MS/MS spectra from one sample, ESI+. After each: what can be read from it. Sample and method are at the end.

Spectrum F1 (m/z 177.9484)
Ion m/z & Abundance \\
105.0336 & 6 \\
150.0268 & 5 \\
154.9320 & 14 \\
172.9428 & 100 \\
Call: Likely inorganic or metal-containing ion. Eluted at 0.9 min.

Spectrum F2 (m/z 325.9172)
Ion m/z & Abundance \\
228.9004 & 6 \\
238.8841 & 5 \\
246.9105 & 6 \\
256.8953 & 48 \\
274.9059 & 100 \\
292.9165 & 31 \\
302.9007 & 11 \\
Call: Likely inorganic or metal-containing ion. Eluted at 0.9 min.

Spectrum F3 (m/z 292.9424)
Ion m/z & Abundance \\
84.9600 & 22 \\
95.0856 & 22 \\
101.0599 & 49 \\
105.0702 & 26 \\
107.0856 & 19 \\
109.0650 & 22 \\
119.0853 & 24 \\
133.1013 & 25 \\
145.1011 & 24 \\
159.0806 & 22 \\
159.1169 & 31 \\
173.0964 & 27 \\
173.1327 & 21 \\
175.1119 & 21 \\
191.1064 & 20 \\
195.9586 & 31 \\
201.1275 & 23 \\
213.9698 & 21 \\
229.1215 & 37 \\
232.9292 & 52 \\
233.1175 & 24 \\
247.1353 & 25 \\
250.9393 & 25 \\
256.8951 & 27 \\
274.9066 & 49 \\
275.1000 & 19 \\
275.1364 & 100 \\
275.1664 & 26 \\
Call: No annotation. Eluted at 0.9 min.

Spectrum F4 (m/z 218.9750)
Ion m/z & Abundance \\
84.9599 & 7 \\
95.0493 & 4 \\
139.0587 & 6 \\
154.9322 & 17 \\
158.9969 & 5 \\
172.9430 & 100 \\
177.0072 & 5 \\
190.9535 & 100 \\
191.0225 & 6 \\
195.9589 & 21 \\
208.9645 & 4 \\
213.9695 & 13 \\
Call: Likely inorganic or metal-containing ion. Eluted at 0.9 min.

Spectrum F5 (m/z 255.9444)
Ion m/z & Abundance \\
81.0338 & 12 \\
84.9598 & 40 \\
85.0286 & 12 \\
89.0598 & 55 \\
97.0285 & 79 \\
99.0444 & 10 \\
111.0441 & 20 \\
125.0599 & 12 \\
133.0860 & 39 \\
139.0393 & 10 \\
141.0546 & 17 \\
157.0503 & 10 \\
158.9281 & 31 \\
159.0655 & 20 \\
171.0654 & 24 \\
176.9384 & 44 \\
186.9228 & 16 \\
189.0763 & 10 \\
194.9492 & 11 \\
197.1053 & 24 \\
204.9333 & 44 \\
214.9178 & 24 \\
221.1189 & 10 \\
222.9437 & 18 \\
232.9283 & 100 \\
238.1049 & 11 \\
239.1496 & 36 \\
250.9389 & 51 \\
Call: Likely inorganic or metal-containing ion. Eluted at 0.9 min.

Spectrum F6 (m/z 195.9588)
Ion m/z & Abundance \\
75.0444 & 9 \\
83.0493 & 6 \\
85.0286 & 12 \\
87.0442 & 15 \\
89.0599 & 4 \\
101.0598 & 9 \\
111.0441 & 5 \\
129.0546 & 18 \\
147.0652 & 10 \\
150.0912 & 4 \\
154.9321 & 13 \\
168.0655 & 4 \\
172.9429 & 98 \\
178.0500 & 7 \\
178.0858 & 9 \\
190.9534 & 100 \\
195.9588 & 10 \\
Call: Likely inorganic or metal-containing ion. A better scan would help confirm this. Eluted at 0.9 min.

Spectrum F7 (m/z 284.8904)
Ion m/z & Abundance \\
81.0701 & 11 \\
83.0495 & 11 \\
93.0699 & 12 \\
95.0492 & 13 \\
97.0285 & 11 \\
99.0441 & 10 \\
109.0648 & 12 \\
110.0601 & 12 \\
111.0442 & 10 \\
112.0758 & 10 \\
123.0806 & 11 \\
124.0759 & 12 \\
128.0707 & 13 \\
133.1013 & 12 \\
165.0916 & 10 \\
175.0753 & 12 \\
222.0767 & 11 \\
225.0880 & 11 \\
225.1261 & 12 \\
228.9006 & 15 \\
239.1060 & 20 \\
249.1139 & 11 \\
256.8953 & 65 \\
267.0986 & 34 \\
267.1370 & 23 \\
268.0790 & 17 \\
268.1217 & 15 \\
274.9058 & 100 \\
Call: Neutral losses: CO to 256.8953. Fragments with one fitting formula: 83.0495 C5H7O+, 81.0701 C6H9+. Eluted at 0.9 min.

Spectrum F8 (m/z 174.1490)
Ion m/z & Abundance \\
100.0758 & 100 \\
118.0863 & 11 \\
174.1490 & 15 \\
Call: Ion C9H20NO2+, likely [M+H]+ of C9H19NO2; structure open. Eluted at 5.7 min.
Annotated peaks: 100.0758 C5H10NO+ (C4H10O lost) | 118.0863 C5H12NO2+ (C4H8 lost) | 174.1490 precursor

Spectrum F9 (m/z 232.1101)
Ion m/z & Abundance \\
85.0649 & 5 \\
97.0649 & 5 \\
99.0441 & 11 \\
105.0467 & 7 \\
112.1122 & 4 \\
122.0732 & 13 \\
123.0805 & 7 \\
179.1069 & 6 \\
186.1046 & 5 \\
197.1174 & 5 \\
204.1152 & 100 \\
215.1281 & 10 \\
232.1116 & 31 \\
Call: Ion C11H19ClNO2+, likely [M+H-H2O]+ of C11H20ClNO3; structure open. A better scan would help confirm this. Eluted at 5.7 min.
Structure candidates, most likely first: 12% O=C(O)CCCCC(=O)NCCCCCCl as [M+H-H2O]+ (in silico) | 4% 1-(5-chloropentyl)azepane-2,7-dione, O=C1CCCCC(=O)N1CCCCCCl as [M+H]+ | 84% something else
Annotated peaks: 85.0649 C5H9O+ (C6H10ClNO lost) | 97.0649 C6H9O+ (C5H10ClNO lost) | 99.0441 C5H7O2+ (C6H12ClN lost) | 105.0467 C5H10Cl+ (C6H9NO2 lost) | 112.1122 C7H14N+ (C4H5ClO2 lost) | 122.0732 C5H13ClN+ (C6H6O2 lost) | 123.0805 C8H11O+ (C3H8ClNO lost) | 186.1046 C10H17ClN+ (CH2O2 lost) | 204.1152 C10H19ClNO+ (CO lost) | 232.1116 precursor

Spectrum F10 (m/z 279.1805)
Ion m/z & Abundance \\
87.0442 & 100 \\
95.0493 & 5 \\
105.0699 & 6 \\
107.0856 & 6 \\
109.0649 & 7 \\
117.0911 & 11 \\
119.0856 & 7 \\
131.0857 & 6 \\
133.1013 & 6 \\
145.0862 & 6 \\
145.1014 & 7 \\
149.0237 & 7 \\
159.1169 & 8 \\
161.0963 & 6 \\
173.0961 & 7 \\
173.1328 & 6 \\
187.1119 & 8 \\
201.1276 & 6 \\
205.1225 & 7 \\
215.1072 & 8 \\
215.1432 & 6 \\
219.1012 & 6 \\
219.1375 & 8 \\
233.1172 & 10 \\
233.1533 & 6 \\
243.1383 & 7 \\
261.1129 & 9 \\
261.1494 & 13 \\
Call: Ion C13H27O6+, likely [M+H]+ of C13H26O6; structure open. Eluted at 6.0 min.
Annotated peaks: 87.0442 C4H7O2+ (C9H20O4 lost) | 95.0493 C6H7O+ (C7H20O5 lost) | 105.0699 C8H9+ (C5H18O6 lost) | 107.0856 C8H11+ (C5H16O6 lost) | 109.0649 C7H9O+ (C6H18O5 lost) | 117.0911 C6H13O2+ (C7H14O4 lost) | 119.0856 C9H11+ (C4H16O6 lost) | 131.0857 C10H11+ (C3H16O6 lost) | 133.1013 C10H13+ (C3H14O6 lost) | 145.0862 C7H13O3+ (C6H14O3 lost) | 145.1014 C11H13+ (C2H14O6 lost) | 159.1169 C12H15+ (CH12O6 lost) | 161.0963 C11H13O+ (C2H14O5 lost)

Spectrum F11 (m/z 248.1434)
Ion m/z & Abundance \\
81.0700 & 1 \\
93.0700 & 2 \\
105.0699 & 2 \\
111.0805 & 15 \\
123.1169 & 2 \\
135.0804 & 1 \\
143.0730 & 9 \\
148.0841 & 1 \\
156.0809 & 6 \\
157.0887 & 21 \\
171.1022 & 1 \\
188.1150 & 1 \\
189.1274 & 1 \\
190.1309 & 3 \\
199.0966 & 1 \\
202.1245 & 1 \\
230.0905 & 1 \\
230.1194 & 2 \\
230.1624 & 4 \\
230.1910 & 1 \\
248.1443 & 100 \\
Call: Ion C18H18N+, likely [M+H]+ of C18H17N; structure open. Eluted at 6.5 min.
Annotated peaks: 81.0700 C6H9+ (C12H9N lost) | 93.0700 C7H9+ (C11H9N lost) | 105.0699 C8H9+ (C10H9N lost) | 143.0730 C10H9N+• | 156.0809 C11H10N+ (C7H8 lost) | 157.0887 C11H11N+• | 248.1443 precursor

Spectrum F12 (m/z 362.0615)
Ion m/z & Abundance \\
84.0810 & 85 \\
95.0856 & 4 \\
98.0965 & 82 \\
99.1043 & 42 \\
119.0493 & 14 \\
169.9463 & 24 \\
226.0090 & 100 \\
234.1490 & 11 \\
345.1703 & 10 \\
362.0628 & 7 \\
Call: Ranked ion formulas (unconfirmed): C18H17ClNO3S+ (78% of fragment height). Fragments with one fitting formula: 98.0965 C6H12N+, 84.0810 C5H10N+. Eluted at 6.7 min.

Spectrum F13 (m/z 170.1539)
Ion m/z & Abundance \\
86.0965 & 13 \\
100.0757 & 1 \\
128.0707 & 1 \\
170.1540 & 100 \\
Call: Ion C10H20NO+, likely [M+H]+ of C10H19NO; structure open. Eluted at 7.4 min.
Annotated peaks: 86.0965 C5H12N+ (C5H8O lost) | 100.0757 C5H10NO+ (C5H10 lost) | 170.1540 precursor

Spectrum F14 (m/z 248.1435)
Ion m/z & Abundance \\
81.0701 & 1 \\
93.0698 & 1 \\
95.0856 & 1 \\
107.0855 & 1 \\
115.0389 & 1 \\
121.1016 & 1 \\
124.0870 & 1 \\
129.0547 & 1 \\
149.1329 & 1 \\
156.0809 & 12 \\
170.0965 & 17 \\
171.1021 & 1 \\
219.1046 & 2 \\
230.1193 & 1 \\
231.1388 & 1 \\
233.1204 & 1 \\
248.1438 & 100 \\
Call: Ion C18H18N+, likely [M+H]+ of C18H17N; structure open. Eluted at 7.7 min.
Annotated peaks: 81.0701 C6H9+ (C12H9N lost) | 93.0698 C7H9+ (C11H9N lost) | 95.0856 C7H11+ (C11H7N lost) | 107.0855 C8H11+ (C10H7N lost) | 121.1016 C9H13+ (C9H5N lost) | 156.0809 C11H10N+ (C7H8 lost) | 170.0965 C12H12N+ (C6H6 lost) | 248.1438 precursor

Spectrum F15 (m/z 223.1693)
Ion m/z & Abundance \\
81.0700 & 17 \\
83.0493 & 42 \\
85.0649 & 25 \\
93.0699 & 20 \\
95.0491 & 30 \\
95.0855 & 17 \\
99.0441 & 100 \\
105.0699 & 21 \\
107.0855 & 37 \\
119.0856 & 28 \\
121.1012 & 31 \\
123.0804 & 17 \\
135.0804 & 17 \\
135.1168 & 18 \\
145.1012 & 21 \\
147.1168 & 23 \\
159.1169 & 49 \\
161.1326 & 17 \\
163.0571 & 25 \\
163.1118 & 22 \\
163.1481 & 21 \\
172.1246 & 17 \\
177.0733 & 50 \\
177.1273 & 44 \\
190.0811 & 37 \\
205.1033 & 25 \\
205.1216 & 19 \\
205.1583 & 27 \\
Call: Ion C14H23O2+, likely [M+H]+ of C14H22O2; structure open. Eluted at 7.8 min.
Annotated peaks: 81.0700 C6H9+ (C8H14O2 lost) | 83.0493 C5H7O+ (C9H16O lost) | 85.0649 C5H9O+ (C9H14O lost) | 93.0699 C7H9+ (C7H14O2 lost) | 95.0491 C6H7O+ (C8H16O lost) | 95.0855 C7H11+ (C7H12O2 lost) | 99.0441 C5H7O2+ (C9H16 lost) | 105.0699 C8H9+ (C6H14O2 lost) | 107.0855 C8H11+ (C6H12O2 lost) | 119.0856 C9H11+ (C5H12O2 lost) | 121.1012 C9H13+ (C5H10O2 lost) | 123.0804 C8H11O+ (C6H12O lost) | 135.0804 C9H11O+ (C5H12O lost) | 135.1168 C10H15+ (C4H8O2 lost) | 145.1012 C11H13+ (C3H10O2 lost) | 147.1168 C11H15+ (C3H8O2 lost) | 159.1169 C12H15+ (C2H8O2 lost) | 161.1326 C12H17+ (C2H6O2 lost) | 163.1118 C11H15O+ (C3H8O lost) | 163.1481 C12H19+ (C2H4O2 lost) | 172.1246 C13H16+• | 177.1273 C12H17O+ (C2H6O lost) | 205.1583 C14H21O+ (H2O lost)

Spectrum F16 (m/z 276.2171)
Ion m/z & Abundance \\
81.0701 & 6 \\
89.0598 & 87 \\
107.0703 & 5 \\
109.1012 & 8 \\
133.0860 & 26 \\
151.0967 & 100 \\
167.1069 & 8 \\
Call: Tentative composition C14H30NO4+. Eluted at 8.3 min.
Structure candidates for C14H26O4 [M+NH4]+, most likely first: 17% 2-[2-(2-octa-2,7-dienoxyethoxy)ethoxy]ethanol, C=CCCCC=CCOCCOCCOCCO | 83% something else
Annotated peaks: 81.0701 C6H9+ (C8H21NO4 lost) | 107.0703 C4H11O3+ (C10H19NO lost) | 109.1012 C8H13+ (C6H17NO4 lost) | 151.0967 C6H15O4+ (C8H15N lost)

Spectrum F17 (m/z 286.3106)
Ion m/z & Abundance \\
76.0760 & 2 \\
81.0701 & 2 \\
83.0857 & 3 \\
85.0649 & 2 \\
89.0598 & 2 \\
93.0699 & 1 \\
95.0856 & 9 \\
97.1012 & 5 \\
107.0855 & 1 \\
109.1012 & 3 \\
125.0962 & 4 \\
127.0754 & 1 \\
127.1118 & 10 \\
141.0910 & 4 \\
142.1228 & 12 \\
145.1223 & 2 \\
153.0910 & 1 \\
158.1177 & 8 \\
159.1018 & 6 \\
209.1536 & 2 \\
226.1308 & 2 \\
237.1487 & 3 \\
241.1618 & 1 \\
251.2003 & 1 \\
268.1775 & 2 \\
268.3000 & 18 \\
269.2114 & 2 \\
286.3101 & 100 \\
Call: Ion C18H40NO+, likely [M+H]+ of C18H39NO; structure open. Eluted at 9.7 min.
Annotated peaks: 76.0760 C3H10NO+ | 81.0701 C6H9+ | 83.0857 C6H11+ | 85.0649 C5H9O+ | 95.0856 C7H11+ (C11H29NO lost) | 97.1012 C7H13+ (C11H27NO lost) | 109.1012 C8H13+ (C10H27NO lost) | 127.1118 C8H15O+ (C10H25N lost) | 268.3000 C18H38N+ (H2O lost) | 286.3101 precursor

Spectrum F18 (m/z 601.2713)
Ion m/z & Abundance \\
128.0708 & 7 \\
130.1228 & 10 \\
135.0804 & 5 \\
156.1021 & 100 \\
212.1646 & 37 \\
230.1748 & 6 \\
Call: Ranked ion formulas (unconfirmed): C26H41N4O12+ (95% of fragment height). Fragments with one fitting formula: 156.1021 C8H14NO2+, 130.1228 C7H16NO+, 128.0708 C6H10NO2+. Eluted at 11.3 min.

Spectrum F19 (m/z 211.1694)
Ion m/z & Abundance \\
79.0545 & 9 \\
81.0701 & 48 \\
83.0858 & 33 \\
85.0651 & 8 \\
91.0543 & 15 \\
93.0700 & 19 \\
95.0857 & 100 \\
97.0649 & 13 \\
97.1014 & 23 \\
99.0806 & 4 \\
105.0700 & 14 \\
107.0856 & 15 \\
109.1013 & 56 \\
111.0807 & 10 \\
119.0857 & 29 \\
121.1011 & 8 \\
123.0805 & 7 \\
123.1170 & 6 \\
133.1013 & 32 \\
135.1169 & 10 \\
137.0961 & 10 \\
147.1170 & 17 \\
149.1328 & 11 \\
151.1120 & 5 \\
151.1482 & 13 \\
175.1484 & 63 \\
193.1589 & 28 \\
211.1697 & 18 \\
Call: Likely the lipid FA 13:1;O (C13H24O3, [M+H-H2O]+). Eluted at 11.3 min.
Annotated peaks: 79.0545 C6H7+ (C7H16O2 lost) | 81.0701 C6H9+ (C7H14O2 lost) | 83.0858 C6H11+ (C7H12O2 lost) | 85.0651 C5H9O+ (C8H14O lost) | 91.0543 C7H7+ (C6H16O2 lost) | 93.0700 C7H9+ (C6H14O2 lost) | 95.0857 C7H11+ (C6H12O2 lost) | 97.0649 C6H9O+ (C7H14O lost) | 97.1014 C7H13+ (C6H10O2 lost) | 99.0806 C6H11O+ (C7H12O lost) | 105.0700 C8H9+ (C5H14O2 lost) | 107.0856 C8H11+ (C5H12O2 lost) | 109.1013 C8H13+ (C5H10O2 lost) | 111.0807 C7H11O+ (C6H12O lost) | 121.1011 C9H13+ (C4H10O2 lost) | 123.0805 C8H11O+ (C5H12O lost) | 123.1170 C9H15+ (C4H8O2 lost) | 133.1013 C10H13+ (C3H10O2 lost) | 135.1169 C10H15+ (C3H8O2 lost) | 137.0961 C9H13O+ (C4H10O lost) | 147.1170 C11H15+ (C2H8O2 lost) | 149.1328 C11H17+ (C2H6O2 lost) | 151.1120 C10H15O+ (C3H8O lost) | 151.1482 C11H19+ (C2H4O2 lost) | 175.1484 C13H19+ (2 H2O lost) | 193.1589 C13H21O+ (H2O lost) | 211.1697 precursor

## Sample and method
Source given for the study: environmental samples
Instrument: Q Exactive
Study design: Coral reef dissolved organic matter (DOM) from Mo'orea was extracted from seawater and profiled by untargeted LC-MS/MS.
Method: Q Exactive LC-MS/MS, PPL extract
Material: seawater DOM (PPL extract)
Setting: coral reef, Mo'orea
Project: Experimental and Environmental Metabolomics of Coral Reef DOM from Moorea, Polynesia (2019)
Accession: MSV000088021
